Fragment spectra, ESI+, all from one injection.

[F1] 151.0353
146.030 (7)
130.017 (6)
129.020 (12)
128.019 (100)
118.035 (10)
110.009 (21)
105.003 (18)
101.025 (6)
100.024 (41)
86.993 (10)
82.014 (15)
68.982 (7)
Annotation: Likely magnesium adduct ion: MgC5H7N2O2+. Estimated probability 0.79. It comes off at 4 s.

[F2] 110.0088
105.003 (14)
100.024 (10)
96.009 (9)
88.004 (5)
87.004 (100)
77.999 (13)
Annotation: Likely magnesium adduct ion: MgC3H4NO2+. Estimated probability 0.94. It comes off at 6 s.

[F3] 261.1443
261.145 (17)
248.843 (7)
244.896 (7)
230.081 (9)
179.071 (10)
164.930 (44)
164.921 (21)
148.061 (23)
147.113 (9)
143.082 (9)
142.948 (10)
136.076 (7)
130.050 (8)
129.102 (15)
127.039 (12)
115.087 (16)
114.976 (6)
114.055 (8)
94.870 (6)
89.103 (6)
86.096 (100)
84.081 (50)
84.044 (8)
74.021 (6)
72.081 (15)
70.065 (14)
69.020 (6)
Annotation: Tentatively Leu-Glu, CC(C)CC(N)C(=O)NC(CCC(=O)O)C(=O)O or a related isomer (C11H20N2O5, [M+H]+). Estimated probability 0.56. It comes off at 26 s.
Ranked candidates for C11H20N2O5 [M+H]+: Leu-Glu, CC(C)CC(N)C(=O)NC(CCC(=O)O)C(=O)O 0.18; other 0.82
Fragment ions: 261.145 = C11H21N2O5+ precursor; 179.071 = C10H11O3+ loss of CH10N2O2; 148.061 = C5H10NO4+ loss of C6H11NO; 147.113 = C6H15N2O2+ loss of C5H6O3; 143.082 = C6H11N2O2+ loss of C5H10O3; 136.076 = C8H10NO+ loss of C3H11NO4; 130.050 = C5H8NO3+ loss of C6H13NO2; 129.102 = C6H13N2O+ loss of C5H8O4; 127.039 = C6H7O3+ loss of C5H14N2O2; 115.087 = C5H11N2O+ loss of C6H10O4; 114.055 = C5H8NO2+ loss of C6H13NO3; 86.096 = C5H12N+ loss of C6H9NO5; 84.081 = C5H10N+ loss of C6H11NO5; 84.044 = C4H6NO+ loss of C7H15NO4; 72.081 = C4H10N+ loss of C7H11NO5; 70.065 = C4H8N+ loss of C7H13NO5

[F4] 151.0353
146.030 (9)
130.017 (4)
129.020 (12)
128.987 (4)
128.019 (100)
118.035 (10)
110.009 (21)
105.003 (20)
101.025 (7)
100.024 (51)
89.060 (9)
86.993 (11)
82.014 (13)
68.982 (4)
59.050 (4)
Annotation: Likely magnesium adduct ion: MgC5H7N2O2+. Estimated probability 0.79. It comes off at 28 s.

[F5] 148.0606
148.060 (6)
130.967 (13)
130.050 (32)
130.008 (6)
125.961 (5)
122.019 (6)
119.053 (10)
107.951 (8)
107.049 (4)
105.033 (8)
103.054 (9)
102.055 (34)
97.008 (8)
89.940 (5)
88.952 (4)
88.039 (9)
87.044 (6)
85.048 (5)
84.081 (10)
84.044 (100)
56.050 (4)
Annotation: [M+H]+ of C5H9NO4, probably glutamic acid, NC(CCC(=O)O)C(=O)O. Estimated probability 0.89. It comes off at 29 s.
Ranked candidates for C5H9NO4 [M+H]+: glutamic acid, NC(CCC(=O)O)C(=O)O 0.89; other 0.11
Fragment ions: 148.060 = C5H10NO4+ precursor; 130.050 = C5H8NO3+ loss of H2O; 102.055 = C4H8NO2+ loss of CH2O2; 88.039 = C3H6NO2+ loss of C2H4O2; 87.044 = C4H7O2+ loss of CH3NO2; 84.044 = C4H6NO+ loss of CH2O2 + H2O; 56.050 = C3H6N+ loss of C2H4O4

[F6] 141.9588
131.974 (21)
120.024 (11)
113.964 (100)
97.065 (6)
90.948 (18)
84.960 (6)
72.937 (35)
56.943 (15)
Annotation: Reads as inorganic or metal-containing ion. Estimated probability 0.80. It comes off at 30 s.

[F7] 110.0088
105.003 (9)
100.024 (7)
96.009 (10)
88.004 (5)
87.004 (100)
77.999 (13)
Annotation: Likely magnesium adduct ion: MgC3H4NO2+. Estimated probability 0.94. It comes off at 30 s.

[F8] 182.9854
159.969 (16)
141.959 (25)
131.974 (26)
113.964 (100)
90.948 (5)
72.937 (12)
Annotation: Reads as inorganic or metal-containing ion. Estimated probability 0.80. It comes off at 35 s.

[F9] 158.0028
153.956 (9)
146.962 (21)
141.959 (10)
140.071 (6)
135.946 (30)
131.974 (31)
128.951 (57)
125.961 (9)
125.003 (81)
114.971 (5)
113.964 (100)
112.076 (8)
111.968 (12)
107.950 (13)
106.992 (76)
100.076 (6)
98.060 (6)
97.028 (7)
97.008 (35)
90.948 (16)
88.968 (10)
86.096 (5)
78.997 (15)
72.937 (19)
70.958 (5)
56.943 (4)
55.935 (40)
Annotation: Reads as inorganic or metal-containing ion. Estimated probability 0.80. It comes off at 36 s.

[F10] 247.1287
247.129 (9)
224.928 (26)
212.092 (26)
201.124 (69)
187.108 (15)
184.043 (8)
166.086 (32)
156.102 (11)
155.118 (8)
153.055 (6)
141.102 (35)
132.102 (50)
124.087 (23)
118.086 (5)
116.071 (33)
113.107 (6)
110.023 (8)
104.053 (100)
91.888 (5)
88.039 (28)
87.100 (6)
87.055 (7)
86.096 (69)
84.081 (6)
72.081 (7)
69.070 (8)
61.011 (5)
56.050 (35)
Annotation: The ion is C10H19N2O5+. Class: Carboxylic acids and derivatives. Estimated probability 1.00. It comes off at 36 s.
Fragment ions: 247.129 = C10H19N2O5+ precursor; 212.092 = C10H14NO4+ loss of H2O + NH3; 201.124 = C9H17N2O3+ loss of CH2O2; 187.108 = C8H15N2O3+ loss of C2H4O2; 166.086 = C9H12NO2+ loss of CH7NO3; 156.102 = C8H14NO2+ loss of C2H5NO3; 155.118 = C8H15N2O+ loss of C2H4O4; 153.055 = C8H9O3+ loss of C2H10N2O2; 141.102 = C7H13N2O+ loss of C3H6O4; 132.102 = C6H14NO2+ loss of C4H5NO3; 118.086 = C5H12NO2+ loss of C5H7NO3; 116.071 = C5H10NO2+ loss of C5H9NO3; 113.107 = C6H13N2+ loss of C4H6O5; 110.023 = C5H4NO2+ loss of C5H15NO3; 88.039 = C3H6NO2+ loss of C7H13NO3; 87.055 = C3H7N2O+ loss of C7H12O4; 86.096 = C5H12N+ loss of C5H7NO5; 84.081 = C5H10N+ loss of C5H9NO5; 72.081 = C4H10N+ loss of C6H9NO5; 69.070 = C5H9+ loss of C5H10N2O5; 56.050 = C3H6N+ loss of C7H13NO5

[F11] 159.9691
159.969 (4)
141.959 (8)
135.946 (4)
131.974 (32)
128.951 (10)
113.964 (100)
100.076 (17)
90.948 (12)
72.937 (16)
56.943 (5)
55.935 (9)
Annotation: Reads as inorganic or metal-containing ion. Estimated probability 0.80. It comes off at 37 s.

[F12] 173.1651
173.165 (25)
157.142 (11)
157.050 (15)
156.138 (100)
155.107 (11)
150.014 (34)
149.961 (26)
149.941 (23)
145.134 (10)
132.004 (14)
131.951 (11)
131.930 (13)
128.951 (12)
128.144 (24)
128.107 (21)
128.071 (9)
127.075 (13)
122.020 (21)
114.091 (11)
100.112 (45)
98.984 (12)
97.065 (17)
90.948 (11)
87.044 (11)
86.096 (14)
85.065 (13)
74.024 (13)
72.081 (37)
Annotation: C9H21N2O+; most likely C9H20N2O as [M+H]+. No structure assigned. It comes off at 39 s.

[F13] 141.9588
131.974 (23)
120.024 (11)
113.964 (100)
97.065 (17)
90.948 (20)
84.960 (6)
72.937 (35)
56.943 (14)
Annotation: Reads as inorganic or metal-containing ion. Estimated probability 0.80. It comes off at 40 s.

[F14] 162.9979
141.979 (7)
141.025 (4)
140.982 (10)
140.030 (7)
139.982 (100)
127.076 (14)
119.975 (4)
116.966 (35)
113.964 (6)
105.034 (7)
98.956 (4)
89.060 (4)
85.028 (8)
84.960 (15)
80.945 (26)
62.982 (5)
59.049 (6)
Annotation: Reads as inorganic or metal-containing ion. Estimated probability 0.80. It comes off at 42 s.

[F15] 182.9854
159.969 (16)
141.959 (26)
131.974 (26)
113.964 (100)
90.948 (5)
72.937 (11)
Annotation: Reads as inorganic or metal-containing ion. Estimated probability 0.80. It comes off at 45 s.

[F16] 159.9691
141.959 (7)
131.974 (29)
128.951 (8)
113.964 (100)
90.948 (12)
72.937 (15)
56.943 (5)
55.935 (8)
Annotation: Reads as inorganic or metal-containing ion. Estimated probability 0.80. It comes off at 47 s.

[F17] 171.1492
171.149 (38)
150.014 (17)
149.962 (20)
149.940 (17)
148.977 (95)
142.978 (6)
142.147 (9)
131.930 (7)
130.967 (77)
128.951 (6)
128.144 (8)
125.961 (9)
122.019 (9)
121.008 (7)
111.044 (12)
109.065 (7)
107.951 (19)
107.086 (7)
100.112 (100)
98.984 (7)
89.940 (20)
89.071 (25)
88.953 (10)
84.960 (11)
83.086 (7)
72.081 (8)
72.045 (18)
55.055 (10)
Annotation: Best ion formula, uncertain: C9H19N2O+. Much of the strong signal is not assigned to this ion. It comes off at 52 s.

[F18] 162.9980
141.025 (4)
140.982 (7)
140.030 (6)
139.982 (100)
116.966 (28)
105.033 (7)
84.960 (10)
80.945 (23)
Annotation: Reads as inorganic or metal-containing ion. Estimated probability 0.80. It comes off at 52 s.

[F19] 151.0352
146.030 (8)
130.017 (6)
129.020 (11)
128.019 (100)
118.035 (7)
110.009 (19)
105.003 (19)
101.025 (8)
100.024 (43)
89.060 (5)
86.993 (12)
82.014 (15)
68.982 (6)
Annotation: Likely magnesium adduct ion: MgC5H7N2O2+. Estimated probability 0.79. It comes off at 53 s.

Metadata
Species: Homo sapiens
Mass spectrometer: Q Exactive
Preparation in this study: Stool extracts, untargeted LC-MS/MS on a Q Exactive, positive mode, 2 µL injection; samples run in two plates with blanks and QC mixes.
Clinical group: schizophrenia
Material: stool
Method: positive mode, Q Exactive
Dataset: Schizophrenia and aging study
Tags: Metabolomics, Stool, LC/MS
